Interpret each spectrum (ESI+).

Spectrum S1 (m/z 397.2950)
57.0696 <6> C4H9+ / 71.0853 <27> C5H11+ / 85.1009 <19> C6H13+ / 89.0594 <46> / 93.0696 <8> C7H9+ / 121.0646 <100> C8H9O+ / 122.0680 <10> / 133.0858 <17> / 147.0804 <12> C10H11O+ / 149.0960 <4> C10H13O+ / 165.0909 <31> C10H13O2+ / 166.0943 <4> / 209.1169 <4> / 247.2054 <12> C17H27O+
Tentatively nonoxynol 4, CCCCCCCCCc1ccc(OCCOCCOCCOCCO)cc1 or a related isomer (C23H40O5, [M+H]+). Retention time: 1170 s.
Ranked candidates for C23H40O5 [M+H]+: CCCCCCC(C)(C)c1ccc(OCCOCCOCCOCCO)cc1 (0.17); nonoxynol 4, CCCCCCCCCc1ccc(OCCOCCOCCOCCO)cc1 (0.15); something else (0.68)

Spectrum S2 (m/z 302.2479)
109.1010 <14> C8H13+ / 133.1012 <18> C10H13+ / 145.1012 <69> C11H13+ / 147.1168 <24> C11H15+ / 149.1323 <10> C11H17+ / 159.1169 <14> C12H15+ / 161.1325 <20> C12H17+ / 171.1167 <12> C13H15+ / 185.1324 <9> C14H17+ / 199.1481 <11> C15H19+ / 213.1637 <17> C16H21+ (loss of C4H11NO) / 269.2263 <87> / 274.2163 <19> C18H28NO+ (loss of C2H4) / 302.2477 <100> precursor
The ion is C20H32NO+. Retention time: 1262 s.

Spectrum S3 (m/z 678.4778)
71.0852 <28> C5H11+ / 85.1009 <22> C6H13+ / 87.0437 <17> C4H7O2+ / 89.0594 <100> C4H9O2+ / 107.0701 <7> C4H11O3+ / 121.0645 <34> C8H9O+ / 133.0857 <50> C6H13O3+ / 135.0803 <7> C9H11O+ / 147.0802 <23> C10H11O+ / 149.0956 <8> C10H13O+ / 163.1116 <11> C11H15O+ / 165.0908 <16> C10H13O2+ / 247.2052 <81> C17H27O+ / 291.2313 <39> C19H31O2+
Tentatively CCCCCCCCCc1ccc(OCCOCCOCCOCCOCCOCCOCCOCCOCCOCCO)cc1 or a related isomer (C35H64O11, [M+NH4]+). Retention time: 1155 s.
Ranked candidates for C35H64O11 [M+NH4]+: CCCCCCCCCc1ccc(OCCOCCOCCOCCOCCOCCOCCOCCOCCOCCO)cc1 (0.17); CCCCCCC(C)(C)c1ccc(OCCOCCOCCOCCOCCOCCOCCOCCOCCOCCO)cc1 (0.14); CC(C)CC(C)CC(C)c1ccc(OCCOCCOCCOCCOCCOCCOCCOCCOCCOCCO)cc1 (0.06); something else (0.63)

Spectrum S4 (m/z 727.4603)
155.0678 <2> C6H12NaO3+ / 171.0627 <2> C6H12NaO4+ / 185.0784 <1> C7H14NaO4+ / 199.0939 <3> C8H16NaO4+ / 215.0885 <2> C8H16NaO5+ / 243.1202 <2> C10H20NaO5+ / 271.1516 <2> C12H24NaO5+ / 287.1459 <3> C12H24NaO6+ / 331.1715 <1> C14H28NaO7+ / 375.1984 <2> C16H32NaO8+ / 463.2513 <2> C20H40NaO10+ / 641.3503 <4> C31H54NaO12+ (loss of C6H14) / 642.3540 <2> / 727.4598 <100> precursor
Likely formula C37H68O12 ([M+Na]+, ion C37H68NaO12+). Retention time: 1158 s.

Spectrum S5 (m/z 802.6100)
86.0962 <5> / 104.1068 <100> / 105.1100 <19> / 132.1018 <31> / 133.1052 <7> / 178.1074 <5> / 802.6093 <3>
Tentative composition C48H82NO8+. Retention time: 1260 s.

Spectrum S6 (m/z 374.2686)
100.1118 <48> C6H14N+ / 191.1065 <10> C12H15O2+ / 219.1013 <19> C13H15O3+ / 229.1583 <4> C16H21O+ / 233.1171 <4> / 236.1278 <3> / 247.1689 <100> C16H23O2+ / 248.1723 <16> / 257.1533 <4> C17H21O2+ / 275.1638 <33> C17H23O3+ (loss of C6H13N) / 276.1672 <6> / 292.1903 <5> C17H26NO3+ (loss of C6H10) / 318.2058 <12> C19H28NO3+ (loss of C4H8) / 374.2685 <20> precursor
Likely formula C23H35NO3 ([M+H]+, ion C23H36NO3+). Retention time: 1131 s.

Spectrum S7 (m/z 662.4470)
59.0489 <10> C3H7O+ / 71.0853 <10> C5H11+ / 85.1010 <8> C6H13+ / 87.0438 <6> C4H7O2+ / 89.0594 <5> C4H9O2+ / 117.0545 <100> C5H9O3+ / 118.0578 <6> / 121.0646 <9> C8H9O+ / 147.0805 <8> C10H11O+ / 161.0808 <5> C7H13O4+ / 165.0910 <4> C10H13O2+ / 247.2055 <22> C17H27O+ / 248.2089 <5> / 291.2316 <9> C19H31O2+
Tentatively CCCCCCCCCc1ccc(OCCOCCOCCOCCOCCOCCOCCOCCOCC(=O)OC)cc1 or a related isomer (C34H60O11, [M+NH4]+). Retention time: 1203 s.
Ranked candidates for C34H60O11 [M+NH4]+: CCCCCCCCCc1ccc(OCCOCCOCCOCCOCCOCCOCCOCCOCC(=O)OC)cc1 (0.40); CCCCCCCCCc1ccc(OCCOCCOCCOCCOCCOCCOCCOCCOCCC(=O)O)cc1 (0.05); CCC(C)(C)CC(C)(C)c1ccc(OCCOCCOCCOCCOCCOCCOCCOCCOCC(=O)OC)cc1 (in silico) (0.03); something else (0.52)

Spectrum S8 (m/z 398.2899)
57.0696 <4> C4H9+ / 59.0488 <8> C3H7O+ / 71.0852 <18> C5H11+ / 85.1008 <14> C6H13+ / 117.0543 <100> C5H9O3+ / 118.0576 <5> / 121.0645 <10> C8H9O+ / 133.0645 <10> C9H9O+ / 135.0802 <5> C9H11O+ / 149.0958 <15> C10H13O+ / 165.0906 <3> / 177.0906 <7> C11H13O2+ / 247.2051 <4> C17H27O+ / 255.1222 <3>
Tentatively methyl 2-[2-[2-(4-nonylphenoxy)ethoxy]ethoxy]acetate, CCCCCCCCCc1ccc(OCCOCCOCC(=O)OC)cc1 or a related isomer (C22H36O5, [M+NH4]+). Retention time: 1227 s.

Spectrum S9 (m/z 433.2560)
111.0051 <1> C3H4NaO3+ / 127.0364 <3> C4H8NaO3+ / 155.0314 <3> C5H8NaO4+ / 155.0675 <2> C6H12NaO3+ / 171.0629 <2> C6H12NaO4+ / 183.0627 <1> C7H12NaO4+ / 199.0575 <1> C7H12NaO5+ / 293.1353 <9> C14H22NaO5+ / 294.1393 <1> / 321.1305 <6> C15H22NaO6+ / 322.1340 <1> / 433.2534 <100> precursor
Likely formula C23H38O6 ([M+Na]+, ion C23H38NaO6+). Retention time: 1189 s.

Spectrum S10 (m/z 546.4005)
71.0853 <19> C5H11+ / 85.1009 <17> C6H13+ / 89.0594 <100> / 107.0701 <7> C4H11O3+ / 121.0647 <86> C8H9O+ / 133.0859 <60> / 135.0804 <24> C9H11O+ / 147.0804 <28> C10H11O+ / 149.0961 <38> C10H13O+ / 163.1116 <10> C11H15O+ / 165.0910 <41> C10H13O2+ / 209.1169 <9> C12H17O3+ / 247.2055 <29> C17H27O+ / 291.2314 <25> C19H31O2+
Tentatively CCCCCCCCCc1ccc(OCCOCCOCCOCCOCCOCCOCCO)cc1 or a related isomer (C29H52O8, [M+NH4]+). Likely class: Benzene and substituted derivatives. Retention time: 1174 s.
Ranked candidates for C29H52O8 [M+NH4]+: CCCCCCCCCc1ccc(OCCOCCOCCOCCOCCOCCOCCO)cc1 (0.21); CCCCCCC(C)(C)c1ccc(OCCOCCOCCOCCOCCOCCOCCO)cc1 (0.18); something else (0.61)

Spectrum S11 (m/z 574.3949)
59.0489 <8> C3H7O+ / 71.0853 <9> C5H11+ / 85.1009 <7> C6H13+ / 87.0438 <6> C4H7O2+ / 89.0595 <3> / 117.0544 <100> C5H9O3+ / 118.0578 <5> / 121.0646 <13> C8H9O+ / 147.0804 <8> C10H11O+ / 161.0807 <5> C7H13O4+ / 165.0909 <7> C10H13O2+ / 247.2054 <23> C17H27O+ / 248.2093 <4> / 291.2315 <11> C19H31O2+
Tentatively CCCCCCCCCc1ccc(OCCOCCOCCOCCOCCOCCOCC(=O)OC)cc1 or a related isomer (C30H52O9, [M+NH4]+). Likely class: Phenol ethers. Retention time: 1206 s.
Ranked candidates for C30H52O9 [M+NH4]+: CCCCCCCCCc1ccc(OCCOCCOCCOCCOCCOCCOCC(=O)OC)cc1 (0.41); CCCCCCCCCc1ccc(OCCOCCOCCOCCOCCOCCOCCC(=O)O)cc1 (0.19); something else (0.40)

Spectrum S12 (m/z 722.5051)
71.0853 <28> C5H11+ / 85.1010 <26> C6H13+ / 87.0438 <21> C4H7O2+ / 89.0595 <100> C4H9O2+ / 107.0701 <9> C4H11O3+ / 121.0647 <30> C8H9O+ / 133.0858 <51> C6H13O3+ / 135.0809 <6> C9H11O+ / 147.0805 <18> C10H11O+ / 149.0962 <9> C10H13O+ / 165.0911 <11> C10H13O2+ / 177.1131 <7> / 247.2055 <79> C17H27O+ / 291.2315 <39> C19H31O2+
Tentatively CCCCCCCCCc1ccc(OCCOCCOCCOCCOCCOCCOCCOCCOCCOCCOCCO)cc1 or a related isomer (C37H68O12, [M+NH4]+). Likely class: Phenol ethers. Retention time: 1157 s.
Ranked candidates for C37H68O12 [M+NH4]+: CCCCCCCCCc1ccc(OCCOCCOCCOCCOCCOCCOCCOCCOCCOCCOCCO)cc1 (0.37); CCCCCCC(C)(C)c1ccc(OCCOCCOCCOCCOCCOCCOCCOCCOCCOCCOCCO)cc1 (0.11); CCC(C)CCC(CC)c1ccc(OCCOCCOCCOCCOCCOCCOCCOCCOCCOCCOCCO)cc1 (0.06); something else (0.46)

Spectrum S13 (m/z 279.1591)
57.0696 <7> C4H9+ / 121.1008 <4> / 135.1169 <3> / 145.1014 <3> / 149.0233 <100> C8H5O3+ / 149.0961 <49> C10H13O+ / 163.1118 <14> C11H15O+ / 187.1483 <3> / 191.1066 <16> C12H15O2+ (loss of C4H8O2) / 205.1586 <5> C14H21O+ (loss of C2H2O3) / 219.1742 <5> / 223.1328 <73> C13H19O3+ (loss of C3H4O) / 237.1761 <5> / 247.1692 <5>
Likely formula C16H22O4 ([M+H]+, ion C16H23O4+). Likely class: Benzene and substituted derivatives. Retention time: 1149 s.
Ranked candidates for C16H22O4 [M+H]+: Dibutyl phthalate, CCCCOC(=O)c1ccccc1C(=O)OCCCC (0.16); Diisobutyl phthalate, CC(C)COC(=O)c1ccccc1C(=O)OCC(C)C (0.08); MEHP, CCCCC(CC)COC(=O)c1ccccc1C(=O)O (0.04); Di-tert-butyl phthalate, CC(C)(C)OC(=O)c1ccccc1C(=O)OC(C)(C)C (0.04); Octyl hydrogen phthalate, CCCCCCCCOC(=O)c1ccccc1C(=O)O (0.04); something else (0.64)

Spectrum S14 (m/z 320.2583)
95.0853 <10> C7H11+ / 109.1010 <5> C8H13+ / 113.0959 <14> C7H13O+ / 135.1167 <5> C10H15+ / 147.1168 <5> C11H15+ / 149.1325 <10> C11H17+ / 153.1274 <6> C10H17O+ / 173.1325 <6> C13H17+ / 175.1481 <9> C13H19+ / 269.2262 <18> / 287.2368 <42> / 288.2402 <8> / 302.2478 <8> C20H32NO+ (loss of H2O) / 320.2580 <100> precursor
Likely formula C20H33NO2 ([M+H]+, ion C20H34NO2+). Retention time: 1233 s.

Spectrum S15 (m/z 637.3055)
83.0490 <4> C5H7O+ / 147.1171 <23> C11H15+ / 239.0467 <16> C11H12O4P+ / 295.1102 <6> / 337.0236 <100> C11H15O8P2+ / 338.0268 <11> / 393.0861 <66> C15H23O8P2+ / 394.0885 <9> / 469.1172 <20> C21H27O8P2+ / 470.1215 <5> / 525.1791 <39> C25H35O8P2+ / 526.1841 <10> / 581.2435 <21> C29H43O8P2+ (loss of C4H8) / 582.2480 <7>
Tentative composition C33H51O8P2+. Retention time: 1252 s.
Ranked candidates for C33H50O8P2 [M+H]+: CC(C)(C)c1ccc(OP2(=O)OCC3(CO2)COP(=O)(Oc2ccc(C(C)(C)C)cc2C(C)(C)C)OC3)c(C(C)(C)C)c1 (0.47); something else (0.53)

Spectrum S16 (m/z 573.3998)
57.0702 <9> C4H9+ / 71.0852 <30> C5H11+ / 85.1010 <29> C6H13+ / 87.0437 <17> C4H7O2+ / 89.0594 <100> / 93.0696 <11> C7H9+ / 107.0697 <10> C4H11O3+ / 121.0645 <51> C8H9O+ / 133.0860 <40> / 135.0800 <13> C9H11O+ / 147.0803 <25> C10H11O+ / 165.0907 <17> C10H13O2+ / 247.2054 <75> C17H27O+ / 291.2319 <19> C19H31O2+
Tentatively CCCCCCCCCc1ccc(OCCOCCOCCOCCOCCOCCOCCOCCO)cc1 or a related isomer (C31H56O9, [M+H]+). Likely class: Phenol ethers. Retention time: 1163 s.
Ranked candidates for C31H56O9 [M+H]+: CCCCCCCCCc1ccc(OCCOCCOCCOCCOCCOCCOCCOCCO)cc1 (0.25); CCCCCCC(C)(C)c1ccc(OCCOCCOCCOCCOCCOCCOCCOCCO)cc1 (0.06); CCC(C)CCC(CC)c1ccc(OCCOCCOCCOCCOCCOCCOCCOCCO)cc1 (0.03); something else (0.66)

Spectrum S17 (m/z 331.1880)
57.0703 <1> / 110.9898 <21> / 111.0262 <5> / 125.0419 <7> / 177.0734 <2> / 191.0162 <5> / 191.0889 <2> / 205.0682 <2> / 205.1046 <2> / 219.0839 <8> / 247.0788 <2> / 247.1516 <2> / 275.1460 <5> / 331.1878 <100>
The ion is C18H28NaO4+. Another ion of the same compound would help confirm this. Retention time: 1142 s.

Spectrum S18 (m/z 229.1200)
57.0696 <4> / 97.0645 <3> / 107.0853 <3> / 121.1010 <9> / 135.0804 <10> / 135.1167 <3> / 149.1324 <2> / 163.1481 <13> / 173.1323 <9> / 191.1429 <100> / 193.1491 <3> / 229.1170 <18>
Small ions: 173.1323 C13H17+, 135.0804 C9H11O+, 121.1010 C9H13+. Retention time: 1134 s.

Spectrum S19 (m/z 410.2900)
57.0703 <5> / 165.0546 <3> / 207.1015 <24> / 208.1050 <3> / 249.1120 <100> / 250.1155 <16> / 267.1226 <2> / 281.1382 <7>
Candidate ion formulas, none certain: C23H40NO5+ (38% of fragment height). Retention time: 1236 s.

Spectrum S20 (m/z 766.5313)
71.0853 <33> C5H11+ / 85.1009 <24> C6H13+ / 87.0439 <26> C4H7O2+ / 89.0595 <100> C4H9O2+ / 107.0700 <9> C4H11O3+ / 121.0647 <28> C8H9O+ / 133.0858 <47> C6H13O3+ / 147.0806 <24> C10H11O+ / 149.0961 <11> C10H13O+ / 163.1120 <6> C11H15O+ / 165.0916 <9> C10H13O2+ / 177.1124 <6> C8H17O4+ / 247.2054 <75> C17H27O+ / 291.2318 <38> C19H31O2+
Tentatively CCCCCCCCCc1ccc(OCCOCCOCCOCCOCCOCCOCCOCCOCCOCCOCCOCCO)cc1 or a related isomer (C39H72O13, [M+NH4]+). Likely class: Phenol ethers. Retention time: 1156 s.
Ranked candidates for C39H72O13 [M+NH4]+: CCCCCCCCCc1ccc(OCCOCCOCCOCCOCCOCCOCCOCCOCCOCCOCCOCCO)cc1 (0.34); CCCCCCC(C)(C)c1ccc(OCCOCCOCCOCCOCCOCCOCCOCCOCCOCCOCCOCCO)cc1 (0.10); CCC(C)CCC(CC)c1ccc(OCCOCCOCCOCCOCCOCCOCCOCCOCCOCCOCCOCCO)cc1 (0.06); CCCCC(CCCC)c1ccc(OCCOCCOCCOCCOCCOCCOCCOCCOCCOCCOCCOCCO)cc1 (0.03); something else (0.47)

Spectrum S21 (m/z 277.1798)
179.1066 <4> C11H15O2+ (loss of C6H10O) / 235.1690 <100> C15H23O2+ (loss of C2H2O) / 236.1724 <12> / 277.1795 <51> precursor
Likely formula C17H24O3 ([M+H]+, ion C17H25O3+). Retention time: 1129 s.
Ranked candidates for C17H24O3 [M+H]+: (3,6-ditert-butyl-2-formylphenyl) acetate, CC(=O)Oc1c(C(C)(C)C)ccc(C(C)(C)C)c1C=O (0.09); (2,6-ditert-butyl-4-formylphenyl) acetate, CC(=O)Oc1c(C(C)(C)C)cc(C=O)cc1C(C)(C)C (0.04); CC(=O)OC=C1C=C(C(C)(C)C)C(=O)C(C(C)(C)C)=C1 (0.03); something else (0.84)

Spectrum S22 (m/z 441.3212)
57.0703 <5> C4H9+ / 71.0853 <27> C5H11+ / 85.1009 <22> C6H13+ / 89.0595 <65> / 93.0701 <11> C7H9+ / 107.0704 <5> C4H11O3+ / 119.0491 <6> C8H7O+ / 121.0646 <100> C8H9O+ / 133.0856 <25> / 147.0805 <14> C10H11O+ / 149.0965 <6> C10H13O+ / 165.0909 <33> C10H13O2+ / 247.2055 <36> C17H27O+ / 291.2347 <9>
Tentatively CCCCCCCCCc1ccc(OCCOCCOCCOCCOCCO)cc1 or a related isomer (C25H44O6, [M+H]+). Retention time: 1167 s.
Ranked candidates for C25H44O6 [M+H]+: CCCCCCCCCc1ccc(OCCOCCOCCOCCOCCO)cc1 (0.28); CCCCCCC(C)(C)c1ccc(OCCOCCOCCOCCOCCO)cc1 (0.14); something else (0.58)

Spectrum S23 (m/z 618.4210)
59.0495 <8> C3H7O+ / 71.0852 <10> C5H11+ / 85.1008 <8> C6H13+ / 87.0436 <6> C4H7O2+ / 89.0598 <5> C4H9O2+ / 117.0543 <100> C5H9O3+ / 121.0642 <12> C8H9O+ / 135.0812 <3> / 147.0800 <7> C10H11O+ / 161.0809 <6> C7H13O4+ / 163.1125 <3> / 165.0906 <6> C10H13O2+ / 247.2053 <26> C17H27O+ / 291.2314 <13> C19H31O2+
Tentatively CCCCCCCCCc1ccc(OCCOCCOCCOCCOCCOCCOCCOCC(=O)OC)cc1 or a related isomer (C32H56O10, [M+NH4]+). Likely class: Phenol ethers. Retention time: 1203 s.
Ranked candidates for C32H56O10 [M+NH4]+: CCCCCCCCCc1ccc(OCCOCCOCCOCCOCCOCCOCCOCC(=O)OC)cc1 (0.35); CCCCCCCCCc1ccc(OCCOCCOCCOCCOCCOCCOCCOCCC(=O)O)cc1 (0.07); something else (0.58)

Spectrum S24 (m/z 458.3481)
57.0696 <7> C4H9+ / 71.0853 <28> C5H11+ / 85.1010 <23> C6H13+ / 89.0595 <80> / 107.0698 <6> C4H11O3+ / 121.0647 <100> C8H9O+ / 133.0859 <52> / 147.0805 <15> C10H11O+ / 149.0962 <8> C10H13O+ / 165.0910 <55> C10H13O2+ / 209.1169 <14> C12H17O3+ / 247.2055 <44> C17H27O+ / 291.2318 <22> / 315.1795 <7> C16H27O6+
Tentatively CCCCCCCCCc1ccc(OCCOCCOCCOCCOCCO)cc1 or a related isomer (C25H44O6, [M+NH4]+). Likely class: Benzene and substituted derivatives. Retention time: 1169 s.
Ranked candidates for C25H44O6 [M+NH4]+: CCCCCCC(C)(C)c1ccc(OCCOCCOCCOCCOCCO)cc1 (0.28); CCCCCCCCCc1ccc(OCCOCCOCCOCCOCCO)cc1 (0.14); something else (0.58)

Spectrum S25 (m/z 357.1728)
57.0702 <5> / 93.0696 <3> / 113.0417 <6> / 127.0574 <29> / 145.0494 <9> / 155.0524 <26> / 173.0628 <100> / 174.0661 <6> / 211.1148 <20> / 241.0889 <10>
Precursor loses C6H10O4 to 211.1148. Small ions: 145.0494 C6H9O4+. Candidate ion formulas, none certain: C18H29O5S+ (87% of fragment height). Retention time: 1213 s.

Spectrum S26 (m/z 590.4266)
57.0696 <8> C4H9+ / 71.0853 <31> C5H11+ / 85.1009 <33> C6H13+ / 87.0438 <11> C4H7O2+ / 89.0594 <100> / 121.0647 <38> C8H9O+ / 133.0858 <52> / 147.0802 <14> C10H11O+ / 149.0960 <8> C10H13O+ / 163.1112 <9> C11H15O+ / 165.0906 <21> C10H13O2+ / 177.1114 <7> / 247.2054 <78> C17H27O+ / 291.2315 <45> C19H31O2+
Tentatively CCCCCCCCCc1ccc(OCCOCCOCCOCCOCCOCCOCCOCCO)cc1 or a related isomer (C31H56O9, [M+NH4]+). Likely class: Phenol ethers. Retention time: 1160 s.
Ranked candidates for C31H56O9 [M+NH4]+: CCCCCCCCCc1ccc(OCCOCCOCCOCCOCCOCCOCCOCCO)cc1 (0.30); CCCCCCC(C)(C)c1ccc(OCCOCCOCCOCCOCCOCCOCCOCCO)cc1 (0.20); something else (0.50)

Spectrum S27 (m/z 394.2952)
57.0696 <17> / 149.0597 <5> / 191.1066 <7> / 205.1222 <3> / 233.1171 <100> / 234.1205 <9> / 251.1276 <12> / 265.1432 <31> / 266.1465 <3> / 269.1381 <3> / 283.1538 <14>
Small ions: 57.0696 C4H9+. Candidate ion formulas, none certain: C23H40NO4+ (47% of fragment height). Retention time: 1248 s.

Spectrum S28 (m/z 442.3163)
59.0494 <8> C3H7O+ / 71.0852 <12> C5H11+ / 85.1007 <10> C6H13+ / 87.0436 <9> C4H7O2+ / 117.0543 <100> C5H9O3+ / 121.0646 <15> C8H9O+ / 133.0646 <2> / 135.0803 <4> C9H11O+ / 147.0802 <3> / 153.0907 <3> / 165.0909 <10> C10H13O2+ / 179.1070 <2> / 247.2049 <12> C17H27O+ / 291.2323 <6> C19H31O2+
Tentatively CCCCCCCCCc1ccc(OCCOCCOCCOCC(=O)OC)cc1 or a related isomer (C24H40O6, [M+NH4]+). Likely class: Phenol ethers. Retention time: 1221 s.
Ranked candidates for C24H40O6 [M+NH4]+: CCCCCCCCCc1ccc(OCCOCCOCCOCC(=O)OC)cc1 (0.43); CCCCCCC(C)(C)c1ccc(OCCOCCOCCOCC(=O)OC)cc1 (in silico) (0.04); something else (0.53)

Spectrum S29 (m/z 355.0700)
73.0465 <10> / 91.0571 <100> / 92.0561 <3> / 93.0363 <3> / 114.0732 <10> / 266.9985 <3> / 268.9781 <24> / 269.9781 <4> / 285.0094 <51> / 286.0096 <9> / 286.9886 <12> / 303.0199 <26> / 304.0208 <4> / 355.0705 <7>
Likely siloxane background ion. Retention time: 1264 s.

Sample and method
Species: Ostreopsis
MS platform: LTQ Orbitrap Elite
Extract: PPL solid phase extraction at pH 2
Material: culture supernatant
Project: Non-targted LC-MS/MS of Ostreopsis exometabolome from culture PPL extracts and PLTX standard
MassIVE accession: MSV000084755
